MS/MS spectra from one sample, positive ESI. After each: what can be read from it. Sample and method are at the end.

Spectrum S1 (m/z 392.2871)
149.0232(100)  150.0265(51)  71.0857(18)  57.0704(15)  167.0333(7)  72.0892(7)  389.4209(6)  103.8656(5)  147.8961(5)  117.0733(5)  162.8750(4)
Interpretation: Low-mass fragments fit 71.0857 C5H11+, 57.0704 C4H9+. RT = 9.1 min

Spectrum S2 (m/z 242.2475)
242.2477(100)[C15H32NO+ precursor]  69.0701(18)[C5H9+ (loss of C10H23NO)]  84.0808(18)[C5H10N+ (loss of C10H22O)]  83.0858(17)[C6H11+ (loss of C9H21NO)]  70.0654(13)[C4H8N+ (loss of C11H24O)]  57.0704(8)[C4H9+ (loss of C11H23NO)]  97.1014(7)[C7H13+ (loss of C8H19NO)]  55.0546(7)[C4H7+ (loss of C11H25NO)]  123.1584(6)  131.9315(6)  101.9619(5)  61.0435(4)  50.9721(4)
Interpretation: Ion C15H32NO+, likely [M+H]+ of C15H31NO; structure open. Estimated probability 0.88. RT = 8.2 min

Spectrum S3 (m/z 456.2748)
456.2744(100)[C27H38NO5+ precursor]  412.2847(62)[C26H38NO3+ (loss of CO2)]  397.2595(10)  426.0546(4)  247.2988(4)  276.9060(4)  105.0326(3)[C7H5O+]
Interpretation: Ion formula probably C27H38NO5+. Estimated probability 0.81. RT = 3.2 min

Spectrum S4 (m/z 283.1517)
283.1514(100)[C13H24NaO5+ precursor]  147.1165(34)[C11H15+ (loss of C2H9NaO5)]  81.0699(27)[C6H9+]  121.1006(27)[C9H13+ (loss of C4H11NaO5)]  187.1479(26)  145.1005(25)[C11H13+ (loss of C2H11NaO5)]  173.1318(24)  201.1645(20)  105.0697(17)[C8H9+ (loss of C5H15NaO5)]  149.1327(16)[C11H17+ (loss of C2H7NaO5)]  227.1780(16)  231.8243(14)  161.1324(13)[C12H17+ (loss of CH7NaO5)]  96.1305(13)  198.1860(13)  109.1012(13)[C8H13+ (loss of C5H11NaO5)]  85.9434(12)
Interpretation: Ion formula probably C13H24NaO5+. Another ion of the same compound would help confirm this. Estimated probability 0.75. RT = 4.4 min

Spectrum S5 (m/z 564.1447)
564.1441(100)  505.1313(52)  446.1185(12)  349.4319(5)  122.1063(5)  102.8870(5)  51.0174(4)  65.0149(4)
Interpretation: Ranked ion formulas (unconfirmed): C20H32NNaO14P+, score 0.16. RT = 4.7 min

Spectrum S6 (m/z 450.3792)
73.0651(100)[C4H9O+]  145.1223(20)[C8H17O2+]  55.0547(15)[C4H7+]  85.0286(11)[C4H5O2+]  441.9314(7)  120.1520(6)  96.9459(6)
Interpretation: Ion C24H52NO6+, likely [M+NH4]+ of C24H48O6; structure open. Estimated probability 0.82. RT = 6.8 min.
Ranked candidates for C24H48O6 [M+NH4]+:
  1,6,11,16,21,26-hexaoxacyclotriacontane, C1CCOCCCCOCCCCOCCCCOCCCCOCCCCOC1: 0.48
  something else: 0.52

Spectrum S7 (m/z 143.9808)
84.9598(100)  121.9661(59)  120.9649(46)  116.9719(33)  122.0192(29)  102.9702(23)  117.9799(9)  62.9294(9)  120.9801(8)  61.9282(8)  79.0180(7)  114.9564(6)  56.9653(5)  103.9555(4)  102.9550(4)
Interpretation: Likely inorganic or metal-containing ion. Estimated probability 0.80. RT = 12.1 min

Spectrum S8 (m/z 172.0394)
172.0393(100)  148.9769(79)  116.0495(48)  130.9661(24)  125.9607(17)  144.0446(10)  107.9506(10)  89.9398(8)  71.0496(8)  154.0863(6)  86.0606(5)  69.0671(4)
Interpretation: Ion formula probably C10H6NO2+. The call may need more than this one scan. RT = 0.5 min

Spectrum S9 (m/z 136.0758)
136.0757(100)[C8H10NO+ precursor]  108.0809(35)[C7H10N+ (loss of CO)]  91.0541(23)[C7H7+ (loss of CH3NO)]  108.0172(9)  55.9348(9)  126.9555(8)  53.9396(7)  64.9846(6)  58.0466(5)  54.9026(5)
Interpretation: The ion is C8H10NO+. This scan alone may not settle the call. Estimated probability 0.98. RT = 2.8 min

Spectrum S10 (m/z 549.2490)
549.2495(100)[C33H33N4O4+ precursor]  521.2536(25)[C32H33N4O3+ (loss of CO)]  493.2584(11)[C31H33N4O2+ (loss of C2O2)]  421.2397(10)[C28H29N4+ (loss of C5H4O4)]  433.2043(9)[C30H27NO2+•]  425.3997(4)  438.4180(3)  222.7827(3)  94.0831(3)
Interpretation: Ion formula probably C33H33N4O4+. Another ion of the same compound would help confirm this. Estimated probability 0.62. RT = 7.7 min

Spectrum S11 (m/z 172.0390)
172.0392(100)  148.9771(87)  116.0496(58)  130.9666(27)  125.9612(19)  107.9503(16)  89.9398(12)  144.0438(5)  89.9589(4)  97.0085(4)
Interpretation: Ion formula probably C10H6NO2+. The call may need more than this one scan. Some main peaks are unassigned, so the spectrum may be mixed. RT = 2.7 min

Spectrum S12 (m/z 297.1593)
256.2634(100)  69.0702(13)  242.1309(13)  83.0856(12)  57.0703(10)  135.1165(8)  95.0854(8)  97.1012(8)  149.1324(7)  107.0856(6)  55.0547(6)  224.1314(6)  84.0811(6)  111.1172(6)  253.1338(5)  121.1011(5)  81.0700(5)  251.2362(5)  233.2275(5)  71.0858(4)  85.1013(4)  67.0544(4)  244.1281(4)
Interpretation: Ion formula probably C18H21N2O2+. The call may need more than this one scan. Some main peaks are unassigned, so the spectrum may be mixed. RT = 8.6 min

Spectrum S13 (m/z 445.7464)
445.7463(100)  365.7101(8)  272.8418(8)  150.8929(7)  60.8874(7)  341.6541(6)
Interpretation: Likely inorganic or metal-containing ion. Estimated probability 0.65. RT = 3.7 min

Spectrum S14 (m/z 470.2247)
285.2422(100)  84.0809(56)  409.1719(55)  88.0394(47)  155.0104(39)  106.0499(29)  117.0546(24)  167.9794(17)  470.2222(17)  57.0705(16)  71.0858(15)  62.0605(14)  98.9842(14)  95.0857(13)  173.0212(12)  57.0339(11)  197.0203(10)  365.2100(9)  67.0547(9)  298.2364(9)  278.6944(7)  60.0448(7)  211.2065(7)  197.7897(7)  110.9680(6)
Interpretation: Low-mass fragments fit 117.0546 C5H9O3+, 106.0499 C3H8NO3+, 95.0857 C7H11+, 88.0394 C3H6NO2+, 84.0809 C5H10N+, 71.0858 C5H11+, 67.0547 C5H7+, 62.0605 C2H8NO+, 60.0448 C2H6NO+, 57.0339 C3H5O+. Often a marker: 84.0809 (lysine or pipecolate immonium); isomers are possible. RT = 5.6 min

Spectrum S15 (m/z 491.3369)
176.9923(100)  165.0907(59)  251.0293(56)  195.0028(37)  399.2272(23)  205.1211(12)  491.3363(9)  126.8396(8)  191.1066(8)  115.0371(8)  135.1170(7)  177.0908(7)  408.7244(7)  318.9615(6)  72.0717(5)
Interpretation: Ion formula probably C29H47O6+. This scan alone may not settle the call. Some main peaks are unassigned, so the spectrum may be mixed. RT = 6.6 min

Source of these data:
Source given for the study: environmental samples
Instrument: Q Exactive
Run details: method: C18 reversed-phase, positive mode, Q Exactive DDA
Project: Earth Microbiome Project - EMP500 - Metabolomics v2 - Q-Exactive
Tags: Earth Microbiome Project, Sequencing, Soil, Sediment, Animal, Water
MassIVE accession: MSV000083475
